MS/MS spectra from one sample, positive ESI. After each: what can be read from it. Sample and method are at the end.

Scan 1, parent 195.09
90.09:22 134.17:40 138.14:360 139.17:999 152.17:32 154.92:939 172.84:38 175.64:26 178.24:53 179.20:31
Best ion formula, uncertain: C8H11N4O2+. This spectrum alone may not be enough to confirm it. Observed at 25.7 min. Energy setting: 35.

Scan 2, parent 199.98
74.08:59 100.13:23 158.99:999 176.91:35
Reads as inorganic or metal-containing ion. A better scan would help confirm this. The spectrum may be mixed. Observed at 26.9 min. Energy setting: 35.

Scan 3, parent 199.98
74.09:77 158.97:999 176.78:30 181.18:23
Reads as inorganic or metal-containing ion. A better scan would help confirm this. The spectrum may be mixed. Observed at 26.9 min. Energy setting: 35.

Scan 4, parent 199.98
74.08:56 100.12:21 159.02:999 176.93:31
Reads as inorganic or metal-containing ion. A better scan would help confirm this. The spectrum may be mixed. Observed at 27.0 min. Energy setting: 35.

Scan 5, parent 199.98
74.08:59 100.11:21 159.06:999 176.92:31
Reads as inorganic or metal-containing ion. A better scan would help confirm this. The spectrum may be mixed. Observed at 27.0 min. Energy setting: 35.

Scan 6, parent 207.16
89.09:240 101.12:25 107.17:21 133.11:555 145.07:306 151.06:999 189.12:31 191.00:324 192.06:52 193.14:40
Best ion formula, uncertain: C10H23O4+. This spectrum alone may not be enough to confirm it. Observed at 27.0 min. Energy setting: 35.

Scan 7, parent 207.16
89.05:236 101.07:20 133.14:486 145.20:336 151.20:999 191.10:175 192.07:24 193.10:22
Best ion formula, uncertain: C10H23O4+. A better scan would help confirm this. Observed at 27.1 min. Energy setting: 35.

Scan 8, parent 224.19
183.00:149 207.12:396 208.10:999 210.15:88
Best ion formula, uncertain: C10H26NO4+. This ion alone may not settle the call. Observed at 27.1 min. Energy setting: 35.

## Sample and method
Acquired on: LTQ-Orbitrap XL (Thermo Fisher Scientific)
Run details: blank injection
Title: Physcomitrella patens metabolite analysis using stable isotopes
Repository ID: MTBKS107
